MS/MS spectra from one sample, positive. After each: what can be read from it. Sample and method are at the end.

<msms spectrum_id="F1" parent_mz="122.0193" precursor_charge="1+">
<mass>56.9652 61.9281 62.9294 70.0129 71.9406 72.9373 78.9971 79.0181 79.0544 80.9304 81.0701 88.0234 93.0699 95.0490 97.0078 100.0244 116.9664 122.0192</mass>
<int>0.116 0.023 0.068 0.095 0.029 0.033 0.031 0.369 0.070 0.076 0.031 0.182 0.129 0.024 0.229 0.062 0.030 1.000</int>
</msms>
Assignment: Reads as inorganic or metal-containing ion. A better scan would help confirm this. Confidence 0.78. It comes off at 4.1 min.

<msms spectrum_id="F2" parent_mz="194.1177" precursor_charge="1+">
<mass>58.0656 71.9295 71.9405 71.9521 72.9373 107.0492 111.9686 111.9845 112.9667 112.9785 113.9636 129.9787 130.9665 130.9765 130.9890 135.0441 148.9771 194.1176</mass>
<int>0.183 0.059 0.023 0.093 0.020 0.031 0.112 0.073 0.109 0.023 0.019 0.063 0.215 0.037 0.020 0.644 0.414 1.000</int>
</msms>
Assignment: [M]+ of C11H16NO2; best candidate, uncertain: (4-carboxyphenyl)methyl-trimethylazanium, C[N+](C)(C)Cc1ccc(C(=O)O)cc1. It comes off at 4.2 min.

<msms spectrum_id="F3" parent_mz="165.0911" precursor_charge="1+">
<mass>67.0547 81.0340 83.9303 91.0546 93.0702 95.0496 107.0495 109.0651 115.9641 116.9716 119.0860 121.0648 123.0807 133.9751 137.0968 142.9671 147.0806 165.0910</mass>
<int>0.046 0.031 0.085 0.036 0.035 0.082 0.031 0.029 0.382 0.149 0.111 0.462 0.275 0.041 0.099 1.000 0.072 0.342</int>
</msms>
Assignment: The ion is C10H13O2+. Much of the strong signal is not assigned to this ion. It comes off at 4.2 min.

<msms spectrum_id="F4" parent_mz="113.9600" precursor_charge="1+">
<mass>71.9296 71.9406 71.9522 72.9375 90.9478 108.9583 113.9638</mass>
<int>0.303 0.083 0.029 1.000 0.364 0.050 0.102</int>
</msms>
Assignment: Reads as inorganic or metal-containing ion. Confidence 0.80. It comes off at 4.2 min.

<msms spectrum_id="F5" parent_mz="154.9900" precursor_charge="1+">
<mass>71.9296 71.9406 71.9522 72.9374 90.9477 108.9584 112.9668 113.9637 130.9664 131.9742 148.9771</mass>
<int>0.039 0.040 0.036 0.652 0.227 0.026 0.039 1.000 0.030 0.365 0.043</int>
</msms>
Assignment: Reads as inorganic or metal-containing ion. Confidence 0.80. It comes off at 4.2 min.

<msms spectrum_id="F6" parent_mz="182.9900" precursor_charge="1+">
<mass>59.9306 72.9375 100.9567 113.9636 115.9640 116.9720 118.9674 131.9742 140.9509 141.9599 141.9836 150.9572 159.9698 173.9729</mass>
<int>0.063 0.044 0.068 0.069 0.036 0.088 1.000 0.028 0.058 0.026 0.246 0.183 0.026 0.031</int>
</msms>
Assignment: Reads as inorganic or metal-containing ion. Confidence 0.80. It comes off at 4.2 min.

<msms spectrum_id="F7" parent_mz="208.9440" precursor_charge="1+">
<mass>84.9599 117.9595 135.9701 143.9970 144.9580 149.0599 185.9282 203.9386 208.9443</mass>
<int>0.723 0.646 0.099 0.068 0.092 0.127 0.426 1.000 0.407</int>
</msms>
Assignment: Reads as inorganic or metal-containing ion. Confidence 0.80. It comes off at 4.2 min.

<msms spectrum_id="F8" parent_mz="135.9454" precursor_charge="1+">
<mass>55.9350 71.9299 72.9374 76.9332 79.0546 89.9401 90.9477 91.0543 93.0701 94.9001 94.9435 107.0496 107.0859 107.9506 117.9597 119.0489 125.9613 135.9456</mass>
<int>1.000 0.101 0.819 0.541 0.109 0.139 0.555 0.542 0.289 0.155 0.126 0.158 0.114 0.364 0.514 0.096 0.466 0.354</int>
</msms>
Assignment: Reads as inorganic or metal-containing ion. Confidence 0.80. It comes off at 4.3 min.

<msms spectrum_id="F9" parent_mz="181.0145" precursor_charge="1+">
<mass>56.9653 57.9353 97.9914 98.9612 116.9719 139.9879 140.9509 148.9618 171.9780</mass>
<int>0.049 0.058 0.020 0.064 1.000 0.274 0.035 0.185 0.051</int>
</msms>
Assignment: Reads as inorganic or metal-containing ion. Confidence 0.80. It comes off at 4.3 min.

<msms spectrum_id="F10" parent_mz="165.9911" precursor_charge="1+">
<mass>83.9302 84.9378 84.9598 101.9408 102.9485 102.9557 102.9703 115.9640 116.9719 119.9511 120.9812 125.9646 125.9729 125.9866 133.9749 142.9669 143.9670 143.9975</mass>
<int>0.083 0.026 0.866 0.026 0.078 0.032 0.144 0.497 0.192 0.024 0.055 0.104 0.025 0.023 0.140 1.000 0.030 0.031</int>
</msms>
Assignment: Reads as inorganic or metal-containing ion. Confidence 0.80. It comes off at 4.3 min.

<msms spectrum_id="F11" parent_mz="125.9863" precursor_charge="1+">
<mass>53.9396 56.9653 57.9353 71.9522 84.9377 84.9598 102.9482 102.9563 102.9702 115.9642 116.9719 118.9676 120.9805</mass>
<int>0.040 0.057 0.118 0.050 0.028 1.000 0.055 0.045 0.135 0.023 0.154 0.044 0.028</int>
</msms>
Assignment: Reads as inorganic or metal-containing ion. Confidence 0.80. It comes off at 4.3 min.

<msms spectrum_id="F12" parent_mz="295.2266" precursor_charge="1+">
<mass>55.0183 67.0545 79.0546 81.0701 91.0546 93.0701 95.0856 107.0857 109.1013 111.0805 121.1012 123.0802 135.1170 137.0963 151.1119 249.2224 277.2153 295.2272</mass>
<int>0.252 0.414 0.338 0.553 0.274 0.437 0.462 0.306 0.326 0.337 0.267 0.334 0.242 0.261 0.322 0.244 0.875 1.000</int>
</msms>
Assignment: The ion is C18H31O3+. Confidence 1.00. It comes off at 4.4 min.
Peaks: 295.2272 = C18H31O3+ precursor; 249.2224 = C17H29O+ loss of CH2O2; 151.1119 = C10H15O+; 137.0963 = C9H13O+; 135.1170 = C10H15+; 123.0802 = C8H11O+; 121.1012 = C9H13+; 111.0805 = C7H11O+; 109.1013 = C8H13+; 107.0857 = C8H11+; 95.0856 = C7H11+; 93.0701 = C7H9+; 91.0546 = C7H7+; 81.0701 = C6H9+; 79.0546 = C6H7+; 67.0545 = C5H7+; 55.0183 = C3H3O+

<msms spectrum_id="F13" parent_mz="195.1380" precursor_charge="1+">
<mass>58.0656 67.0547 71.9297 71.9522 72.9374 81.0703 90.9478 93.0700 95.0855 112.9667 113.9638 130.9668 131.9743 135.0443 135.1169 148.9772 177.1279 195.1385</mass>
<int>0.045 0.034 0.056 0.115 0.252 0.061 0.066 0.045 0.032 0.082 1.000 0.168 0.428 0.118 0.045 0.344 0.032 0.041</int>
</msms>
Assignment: Ion C12H19O2+, likely [M+H]+ of C12H18O2; structure open. Much of the strong signal is not assigned to this ion. It comes off at 4.4 min.

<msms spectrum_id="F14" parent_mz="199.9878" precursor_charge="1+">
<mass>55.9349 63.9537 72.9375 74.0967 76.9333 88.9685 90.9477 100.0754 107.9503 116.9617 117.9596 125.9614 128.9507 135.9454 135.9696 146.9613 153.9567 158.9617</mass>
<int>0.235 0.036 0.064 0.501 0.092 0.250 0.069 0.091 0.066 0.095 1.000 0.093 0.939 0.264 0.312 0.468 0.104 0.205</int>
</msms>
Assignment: Reads as inorganic or metal-containing ion. Confidence 0.80. It comes off at 4.4 min.

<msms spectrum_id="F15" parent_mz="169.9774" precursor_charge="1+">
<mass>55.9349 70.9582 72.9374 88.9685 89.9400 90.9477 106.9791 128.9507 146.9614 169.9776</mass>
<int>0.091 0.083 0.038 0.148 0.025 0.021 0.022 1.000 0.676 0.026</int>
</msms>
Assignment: Reads as inorganic or metal-containing ion. Confidence 0.80. It comes off at 4.5 min.

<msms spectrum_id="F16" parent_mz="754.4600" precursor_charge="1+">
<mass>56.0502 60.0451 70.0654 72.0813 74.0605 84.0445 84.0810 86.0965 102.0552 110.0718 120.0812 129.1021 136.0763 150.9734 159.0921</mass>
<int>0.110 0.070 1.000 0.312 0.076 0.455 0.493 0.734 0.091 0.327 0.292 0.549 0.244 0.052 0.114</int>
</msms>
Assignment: Fragments with one fitting formula: 159.0921 C10H11N2+, 136.0763 C8H10NO+, 129.1021 C6H13N2O+, 120.0812 C8H10N+, 110.0718 C5H8N3+, 102.0552 C4H8NO2+, 86.0965 C5H12N+, 84.0810 C5H10N+, 84.0445 C4H6NO+, 74.0605 C3H8NO+, 72.0813 C4H10N+, 70.0654 C4H8N+. Candidate ion formulas, none certain: C37H64N5O11+ (90% of fragment height). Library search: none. It comes off at 4.5 min.

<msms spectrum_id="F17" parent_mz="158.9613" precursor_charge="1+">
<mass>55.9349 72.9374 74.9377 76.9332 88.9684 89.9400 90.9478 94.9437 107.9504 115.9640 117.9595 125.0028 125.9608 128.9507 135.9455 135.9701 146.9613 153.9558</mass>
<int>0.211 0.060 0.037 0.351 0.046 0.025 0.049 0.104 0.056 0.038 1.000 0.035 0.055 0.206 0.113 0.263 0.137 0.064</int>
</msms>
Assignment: Reads as inorganic or metal-containing ion. Confidence 0.80. It comes off at 4.5 min.

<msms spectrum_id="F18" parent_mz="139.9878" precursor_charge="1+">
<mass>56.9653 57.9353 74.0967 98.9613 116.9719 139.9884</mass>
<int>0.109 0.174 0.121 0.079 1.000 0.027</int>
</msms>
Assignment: Reads as inorganic or metal-containing ion. Confidence 0.80. It comes off at 4.6 min.

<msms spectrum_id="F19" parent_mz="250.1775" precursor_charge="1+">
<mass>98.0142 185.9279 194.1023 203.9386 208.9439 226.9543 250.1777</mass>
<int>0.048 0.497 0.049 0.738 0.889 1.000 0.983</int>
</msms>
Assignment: Reads as inorganic or metal-containing ion. Confidence 0.80. It comes off at 4.7 min.

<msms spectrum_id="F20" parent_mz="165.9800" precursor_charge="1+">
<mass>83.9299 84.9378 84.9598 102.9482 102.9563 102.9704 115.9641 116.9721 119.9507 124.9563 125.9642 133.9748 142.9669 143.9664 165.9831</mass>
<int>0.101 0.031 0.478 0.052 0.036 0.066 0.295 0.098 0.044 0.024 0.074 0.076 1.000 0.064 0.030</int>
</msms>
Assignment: Reads as inorganic or metal-containing ion. Confidence 0.80. It comes off at 4.7 min.

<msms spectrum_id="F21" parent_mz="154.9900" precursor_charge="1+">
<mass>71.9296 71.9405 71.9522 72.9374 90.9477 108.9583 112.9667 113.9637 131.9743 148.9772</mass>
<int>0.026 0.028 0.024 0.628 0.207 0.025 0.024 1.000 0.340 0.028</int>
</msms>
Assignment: Reads as inorganic or metal-containing ion. Confidence 0.80. It comes off at 4.7 min.

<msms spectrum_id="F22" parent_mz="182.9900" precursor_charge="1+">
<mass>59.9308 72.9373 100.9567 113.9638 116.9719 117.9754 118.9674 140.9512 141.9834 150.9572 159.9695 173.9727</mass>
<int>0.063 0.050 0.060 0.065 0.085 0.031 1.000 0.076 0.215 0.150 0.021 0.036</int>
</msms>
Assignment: Reads as inorganic or metal-containing ion. Confidence 0.80. It comes off at 4.8 min.

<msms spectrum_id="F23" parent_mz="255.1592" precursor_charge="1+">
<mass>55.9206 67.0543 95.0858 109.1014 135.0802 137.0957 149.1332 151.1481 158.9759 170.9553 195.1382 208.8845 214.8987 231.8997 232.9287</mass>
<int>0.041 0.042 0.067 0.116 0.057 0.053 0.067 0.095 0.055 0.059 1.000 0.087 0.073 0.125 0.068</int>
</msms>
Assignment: Ion C14H23O4+, likely [M+H]+ of C14H22O4; structure open. A better scan would help confirm this. Confidence 0.76. It comes off at 4.8 min.
Peaks: 195.1382 = C12H19O2+ loss of C2H4O2; 151.1481 = C11H19+; 149.1332 = C11H17+; 137.0957 = C9H13O+; 135.0802 = C9H11O+; 109.1014 = C8H13+; 95.0858 = C7H11+; 67.0543 = C5H7+
Possible structures for C14H22O4 [M+H]+ (probability): CC(=O)OC1CC2(C)C(OC(C)=O)CC1C2(C)C 0.16; COC(=O)C1CCC2CC(C(=O)OC)CCC2C1 0.09; CC(=O)OC1CC2CC(OC(C)=O)C1(C)C2(C)C 0.03; something else 0.72

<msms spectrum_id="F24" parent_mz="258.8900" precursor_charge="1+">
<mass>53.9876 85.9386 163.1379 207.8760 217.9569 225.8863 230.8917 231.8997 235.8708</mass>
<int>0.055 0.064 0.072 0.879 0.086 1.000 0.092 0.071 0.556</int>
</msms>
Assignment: Reads as inorganic or metal-containing ion. Confidence 0.80. It comes off at 4.8 min.

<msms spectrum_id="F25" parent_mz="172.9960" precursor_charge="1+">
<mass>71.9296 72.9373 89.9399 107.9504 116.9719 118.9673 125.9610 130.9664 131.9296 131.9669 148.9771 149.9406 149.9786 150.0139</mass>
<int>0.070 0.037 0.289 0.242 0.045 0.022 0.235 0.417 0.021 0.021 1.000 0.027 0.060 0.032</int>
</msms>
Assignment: Reads as inorganic or metal-containing ion. Confidence 0.80. It comes off at 4.8 min.

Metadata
Sample origin: Mus musculus
Acquired on: Q Exactive
Sample: material: ovary; extract: methanol-water (1:1); method: C18 reverse phase, positive ESI, Q Exactive; sex: female
Data set: ABX 3D Mouse Plates 17-21
